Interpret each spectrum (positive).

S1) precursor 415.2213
tall [33-100%]: 415.223 [C23H31N2O5+ (precursor)],214.110 [C13H14N2O+•]. medium [8-33%]: 398.218,397.212 [C23H29N2O4+ (H2O lost)],383.196 [C22H27N2O4+ (CH4O lost)],255.150 [C16H19N2O+],190.086 [C11H12NO2+]. short [0-8%]: 384.199,369.180 [C21H25N2O4+ (C2H6O lost)],341.151 [C19H21N2O4+ (C4H10O lost)],281.164 [C18H21N2O+],269.164 [C17H21N2O+],238.143 [C13H20NO3+],226.144 [C12H20NO3+],215.114,191.090,186.091 [C12H12NO+],175.063 [C10H9NO2+•],174.090,162.091 [C10H12NO+],110.096 [C7H12N+],70.065 [C4H8N+].
Result: [M+H]+ of C23H30N2O5; probably 7-Hydroxymitragynine, CCC1CN2CCC3(O)C(=Nc4cccc(OC)c43)C2CC1C(=COC)C(=O)OC or a near isomer. Class: Corynanthean-type alkaloids. Elutes at 1071 s.

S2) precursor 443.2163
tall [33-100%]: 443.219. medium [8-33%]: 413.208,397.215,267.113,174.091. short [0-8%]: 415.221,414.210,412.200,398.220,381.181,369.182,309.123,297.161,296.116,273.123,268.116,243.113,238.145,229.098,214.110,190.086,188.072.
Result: Neutral losses: CO to 415.221, CH2O to 413.208. Elutes at 1073 s.

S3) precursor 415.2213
tall [33-100%]: 415.223 [C23H31N2O5+ (precursor)]. medium [8-33%]: 398.219 [C23H30N2O4+•],397.212 [C23H29N2O4+ (H2O lost)],383.196 [C22H27N2O4+ (CH4O lost)],255.149 [C16H19N2O+],214.110 [C13H14N2O+•],190.086 [C11H12NO2+]. short [0-8%]: 399.222,384.199,369.181 [C21H25N2O4+ (C2H6O lost)],341.150 [C19H21N2O4+ (C4H10O lost)],269.164 [C17H21N2O+],227.118 [C14H15N2O+],226.144 [C12H20NO3+],215.112,191.090,186.092 [C12H12NO+],175.063 [C10H9NO2+•],174.091 [C11H12NO+],162.091 [C10H12NO+],110.096 [C7H12N+],70.065 [C4H8N+].
Result: [M+H]+ of C23H30N2O5; probably 7-Hydroxymitragynine, CCC1CN2CCC3(O)C(=Nc4cccc(OC)c43)C2CC1C(=COC)C(=O)OC or a near isomer. Class: Corynanthean-type alkaloids. Elutes at 1075 s.

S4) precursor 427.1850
tall [33-100%]: 427.185 [C23H27N2O6+ (precursor)],401.207,236.128 [C13H18NO3+]. medium [8-33%]: 397.176 [C22H25N2O5+ (CH2O lost)],395.159 [C22H23N2O5+ (CH4O lost)],369.180 [C21H25N2O4+ (C2H2O2 lost)],307.143 [C19H19N2O2+],297.123 [C17H17N2O3+],229.097 [C13H13N2O2+],204.102 [C12H14NO2+],190.086 [C11H12NO2+],178.086 [C10H12NO2+],120.081 [C8H10N+]. short [0-8%]: 425.168,399.189 [C22H27N2O5+ (CO lost)],367.165 [C21H23N2O4+ (C2H4O2 lost)],224.128 [C12H18NO3+],188.071 [C11H10NO2+],160.076 [C10H10NO+],149.060 [C9H9O2+],136.075 [C8H10NO+],75.044 [C3H7O2+].
Result: Best ion formula, uncertain: C23H27N2O6+. Elutes at 1070 s.

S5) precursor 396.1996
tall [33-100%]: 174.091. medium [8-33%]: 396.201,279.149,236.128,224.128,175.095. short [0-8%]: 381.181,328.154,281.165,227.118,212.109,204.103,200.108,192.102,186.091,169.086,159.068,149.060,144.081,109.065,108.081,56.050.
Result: C23H27N2O4+; most likely C23H26N2O4 as [M+H]+. No structure assigned. What was isolated is the M+1 isotope of that ion. Elutes at 1068 s.

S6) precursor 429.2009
tall [33-100%]: 429.204 [C23H29N2O6+ (precursor)],398.221,238.144 [C13H20NO3+]. medium [8-33%]: 427.184,413.208,401.207 [C22H29N2O5+ (CO lost)],399.189,397.215,383.197 [C22H27N2O4+ (CH2O2 lost)],369.182 [C21H25N2O4+ (C2H4O2 lost)],367.202 [C22H27N2O3+ (CH2O3 lost)],236.128 [C13H18NO3+],226.144 [C12H20NO3+],214.110 [C13H14N2O+•],204.102 [C12H14NO2+],200.093,190.086 [C11H12NO2+],178.086 [C10H12NO2+],129.055 [C6H9O3+],115.039 [C5H7O3+],110.097 [C7H12N+],75.044 [C3H7O2+].
Result: C23H29N2O6+; most likely C23H28N2O6 as [M+H]+. No structure assigned. Elutes at 1068 s.

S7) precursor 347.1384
tall [33-100%]: 347.139 [C21H19N2O3+ (precursor)]. medium [8-33%]: 319.107 [C19H15N2O3+ (C2H4 lost)],317.092 [C19H13N2O3+ (C2H6 lost)],315.112 [C20H15N2O2+ (CH4O lost)]. short [0-8%]: 345.123,334.130 [C20H18N2O3+•],320.113,318.097,316.116,305.091 [C18H13N2O3+ (C3H6 lost)],300.091,287.119 [C19H15N2O+ (C2H4O2 lost)],259.124 [C18H15N2+ (C3H4O3 lost)],245.219,170.930,107.967,105.109.
Result: Best ion formula, uncertain: C21H19N2O3+. Elutes at 1072 s.

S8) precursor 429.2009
tall [33-100%]: 429.203 [C23H29N2O6+ (precursor)],401.207 [C22H29N2O5+ (CO lost)],238.144 [C13H20NO3+],236.128 [C13H18NO3+]. medium [8-33%]: 427.186,413.208,402.209,398.221,397.214,226.144 [C12H20NO3+],224.127 [C12H18NO3+],214.109 [C13H14N2O+•],204.102 [C12H14NO2+],200.093,199.086 [C12H11N2O+],190.086 [C11H12NO2+],188.071 [C11H10NO2+],178.086 [C10H12NO2+],174.091 [C11H12NO+],129.055 [C6H9O3+],115.039 [C5H7O3+],75.044 [C3H7O2+].
Result: C23H29N2O6+; most likely C23H28N2O6 as [M+H]+. No structure assigned. Elutes at 1072 s.

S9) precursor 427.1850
tall [33-100%]: 427.186 [C23H27N2O6+ (precursor)]. medium [8-33%]: 401.207,395.159 [C22H23N2O5+ (CH4O lost)],297.123 [C17H17N2O3+],236.128 [C13H18NO3+],199.087 [C12H11N2O+]. short [0-8%]: 409.176 [C23H25N2O5+ (H2O lost)],399.191 [C22H27N2O5+ (CO lost)],397.177 [C22H25N2O5+ (CH2O lost)],367.167 [C21H23N2O4+ (C2H4O2 lost)],307.144 [C19H19N2O2+],293.127 [C18H17N2O2+],279.149 [C18H19N2O+],265.097 [C16H13N2O2+],229.097 [C13H13N2O2+],204.102 [C12H14NO2+],190.086 [C11H12NO2+],188.071 [C11H10NO2+],178.087 [C10H12NO2+],174.091 [C11H12NO+],149.059 [C9H9O2+],75.044 [C3H7O2+].
Result: Best ion formula, uncertain: C23H27N2O6+. Elutes at 1074 s.

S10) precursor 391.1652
tall [33-100%]: 391.165 [C23H23N2O4+ (precursor)],377.149 [C22H21N2O4+ (CH2 lost)]. medium [8-33%]: 378.158 [C22H22N2O4+•],376.141 [C22H20N2O4+•],319.143 [C20H19N2O2+ (C3H4O2 lost)],149.023 [C8H5O3+],75.044 [C3H7O2+]. short [0-8%]: 361.157 [C22H21N2O3+ (CH2O lost)],359.138 [C22H19N2O3+ (CH4O lost)],333.123 [C20H17N2O3+ (C3H6O lost)],327.206,318.133,317.127 [C20H17N2O2+ (C3H6O2 lost)],307.107 [C18H15N2O3+ (C5H8O lost)],291.148 [C19H19N2O+],290.140,289.133 [C19H17N2O+],237.102 [C15H13N2O+],174.091 [C11H12NO+],150.027,71.086 [C5H11+],57.070 [C4H9+].
Result: Best ion formula, uncertain: C23H23N2O4+. Elutes at 1072 s.

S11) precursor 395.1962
tall [33-100%]: 395.196 [C23H27N2O4+ (precursor)],174.091 [C11H12NO+]. medium [8-33%]: 328.154 [C19H22NO4+ (C4H5N lost)],279.149 [C18H19N2O+],236.128 [C13H18NO3+],224.128 [C12H18NO3+],200.107 [C13H14NO+],108.081 [C7H10N+]. short [0-8%]: 393.181,381.180 [C22H25N2O4+ (CH2 lost)],380.173,281.165 [C18H21N2O+],280.152,237.101 [C15H13N2O+],227.117 [C14H15N2O+],204.102 [C12H14NO2+],192.102 [C11H14NO2+],186.091 [C12H12NO+],169.086 [C9H13O3+],159.068,109.065 [C7H9O+],56.050 [C3H6N+].
Result: C23H27N2O4+; most likely C23H26N2O4 as [M+H]+. No structure assigned. Elutes at 1069 s.

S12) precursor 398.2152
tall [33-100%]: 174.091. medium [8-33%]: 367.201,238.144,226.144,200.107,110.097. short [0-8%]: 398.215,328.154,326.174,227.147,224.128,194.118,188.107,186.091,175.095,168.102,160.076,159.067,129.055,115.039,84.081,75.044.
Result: C23H29N2O4+; most likely C23H28N2O4 as [M+H]+. No structure assigned. What was isolated is the M+1 isotope of that ion. Elutes at 1075 s.

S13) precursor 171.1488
tall [33-100%]: 171.149 [C9H19N2O+ (precursor)],89.071 [C3H9N2O+ (C6H10 lost)],72.045 [C3H6NO+ (C6H13N lost)]. medium [8-33%]: 83.086 [C6H11+ (C3H8N2O lost)]. short [0-8%]: 148.977,111.055,90.074,88.953,88.076,55.055 [C4H7+].
Result: C9H19N2O+; most likely C9H18N2O as [M+H]+. No structure assigned. Elutes at 1073 s.
Structure candidates for C9H18N2O [M+H]+, most likely first: 3-Cyclohexyl-1,1-dimethylurea, CN(C)C(=O)NC1CCCCC1: 0.14 | none of these: 0.86

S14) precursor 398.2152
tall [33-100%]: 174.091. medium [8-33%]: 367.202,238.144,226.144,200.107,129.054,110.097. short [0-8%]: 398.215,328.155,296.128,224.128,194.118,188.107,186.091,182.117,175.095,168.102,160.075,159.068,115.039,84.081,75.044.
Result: Ranked ion formulas (unconfirmed): C20H32NO7+ 0.18. Small ions: 110.097 C7H12N+. Elutes at 1071 s.

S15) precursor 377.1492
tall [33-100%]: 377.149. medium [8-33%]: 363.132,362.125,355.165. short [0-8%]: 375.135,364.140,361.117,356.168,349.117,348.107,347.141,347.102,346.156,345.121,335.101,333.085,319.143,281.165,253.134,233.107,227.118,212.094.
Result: Neutral losses: C2H4 to 349.117, C3H6 to 335.101. Elutes at 1069 s.

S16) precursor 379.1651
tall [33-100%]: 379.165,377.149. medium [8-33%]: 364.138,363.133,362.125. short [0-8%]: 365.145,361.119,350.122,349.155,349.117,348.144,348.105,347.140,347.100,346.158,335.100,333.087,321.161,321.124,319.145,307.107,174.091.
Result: Best ion formula, uncertain: C22H23N2O4+. May be an in-source fragment. Elutes at 1069 s.

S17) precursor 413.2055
tall [33-100%]: 413.207 [C23H29N2O5+ (precursor)],397.212,190.086 [C11H12NO2+]. medium [8-33%]: 398.222,395.197 [C23H27N2O4+ (H2O lost)],383.196 [C22H27N2O4+ (CH2O lost)],255.149 [C16H19N2O+],238.144 [C13H20NO3+],227.118 [C14H15N2O+],226.144 [C12H20NO3+],214.110 [C13H14N2O+•],175.063,174.091 [C11H12NO+],162.091 [C10H12NO+],110.097 [C7H12N+]. short [0-8%]: 411.191,297.160 [C18H21N2O2+],281.165 [C18H21N2O+],271.144 [C16H19N2O2+],243.113 [C14H15N2O2+],108.081 [C7H10N+],70.066 [C4H8N+].
Result: C23H29N2O5+; most likely C23H28N2O5 as [M+H]+. No structure assigned. Class: Corynanthean-type alkaloids. Elutes at 1068 s.

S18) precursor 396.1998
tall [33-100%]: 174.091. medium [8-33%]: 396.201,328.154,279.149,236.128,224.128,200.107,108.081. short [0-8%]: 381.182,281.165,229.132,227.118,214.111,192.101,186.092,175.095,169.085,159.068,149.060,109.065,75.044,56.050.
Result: C23H27N2O4+; most likely C23H26N2O4 as [M+H]+. No structure assigned. What was isolated is the M+1 isotope of that ion. Elutes at 1072 s.

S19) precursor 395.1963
tall [33-100%]: 395.197 [C23H27N2O4+ (precursor)],174.091 [C11H12NO+]. medium [8-33%]: 279.149 [C18H19N2O+],236.128 [C13H18NO3+],224.128 [C12H18NO3+],108.081 [C7H10N+]. short [0-8%]: 393.181,381.180 [C22H25N2O4+ (CH2 lost)],380.173,328.154 [C19H22NO4+ (C4H5N lost)],281.165 [C18H21N2O+],237.102 [C15H13N2O+],227.118 [C14H15N2O+],210.111,200.107 [C13H14NO+],192.102 [C11H14NO2+],186.092 [C12H12NO+],169.086 [C9H13O3+],159.068,149.060,109.065 [C7H9O+],56.050 [C3H6N+].
Result: C23H27N2O4+; most likely C23H26N2O4 as [M+H]+. No structure assigned. Elutes at 1073 s.

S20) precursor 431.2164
tall [33-100%]: 431.217 [C23H31N2O6+ (precursor)],238.144 [C13H20NO3+]. medium [8-33%]: 429.202,413.207 [C23H29N2O5+ (H2O lost)],398.219,397.212,383.196 [C22H27N2O4+ (CH4O2 lost)],239.147,236.129 [C13H18NO3+],226.144 [C12H20NO3+],214.110 [C13H14N2O+•],129.055 [C6H9O3+],115.039 [C5H7O3+],110.097 [C7H12N+],75.044 [C3H7O2+]. short [0-8%]: 414.213,399.226,367.203 [C22H27N2O3+ (CH2O2 + H2O lost)],224.128 [C12H18NO3+],200.093 [C9H14NO4+],178.086 [C10H12NO2+],122.096 [C8H12N+].
Result: Tentatively CCC1CN2CCC3(OO)C(=Nc4cccc(OC)c43)C2CC1C(=COC)C(=O)OC or a related isomer (C23H30N2O6, [M+H]+). Class: Corynanthean-type alkaloids. Elutes at 1070 s.
Structure candidates for C23H30N2O6 [M+H]+, most likely first: CCC1CN2CCC3(OO)C(=Nc4cccc(OC)c43)C2CC1C(=COC)C(=O)OC: 0.17 | none of these: 0.83

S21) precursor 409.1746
tall [33-100%]: 409.176 [C23H25N2O5+ (precursor)]. medium [8-33%]: 377.149 [C22H21N2O4+ (CH4O lost)]. short [0-8%]: 397.139,396.169 [C22H24N2O5+•],395.157,394.152 [C22H22N2O5+•],393.185,391.167 [C23H23N2O4+ (H2O lost)],379.168,378.154,365.150 [C21H21N2O4+ (C2H4O lost)],363.133 [C21H19N2O4+ (C2H6O lost)],362.125 [C21H18N2O4+•],349.154 [C21H21N2O3+ (C2H4O2 lost)],335.138 [C20H19N2O3+ (C3H6O2 lost)],334.128,321.159 [C20H21N2O2+ (C3H4O3 lost)],321.123 [C19H17N2O3+ (C4H8O2 lost)],319.143 [C20H19N2O2+ (C3H6O3 lost)],317.128 [C20H17N2O2+ (C3H8O3 lost)],212.093 [C13H12N2O+•],75.044 [C3H7O2+].
Result: Best ion formula, uncertain: C23H25N2O5+. Elutes at 1072 s.

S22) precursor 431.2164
tall [33-100%]: 431.217 [C23H31N2O6+ (precursor)],238.144 [C13H20NO3+]. medium [8-33%]: 418.154,413.206 [C23H29N2O5+ (H2O lost)],398.220,397.214,239.148,236.128 [C13H18NO3+],226.143 [C12H20NO3+],214.110 [C13H14N2O+•],129.055 [C6H9O3+],115.039 [C5H7O3+],110.097 [C7H12N+]. short [0-8%]: 429.201,414.213,401.206 [C22H29N2O5+ (CH2O lost)],399.225,383.197 [C22H27N2O4+ (CH4O2 lost)],200.094 [C12H12N2O+•],199.086 [C12H11N2O+],188.071 [C11H10NO2+],75.044 [C3H7O2+].
Result: Tentatively CCC1CN2CCC3(OO)C(=Nc4cccc(OC)c43)C2CC1C(=COC)C(=O)OC or a related isomer (C23H30N2O6, [M+H]+). Class: Corynanthean-type alkaloids. Elutes at 1074 s.
Structure candidates for C23H30N2O6 [M+H]+, most likely first: CCC1CN2CCC3(OO)C(=Nc4cccc(OC)c43)C2CC1C(=COC)C(=O)OC: 0.17 | none of these: 0.83

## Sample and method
Source: Mitragyna speciosa
Mass spectrometer: Q Exactive Plus
Sample metadata: method: positive mode, Q Exactive Plus; strain: red vein; material: leaf
Data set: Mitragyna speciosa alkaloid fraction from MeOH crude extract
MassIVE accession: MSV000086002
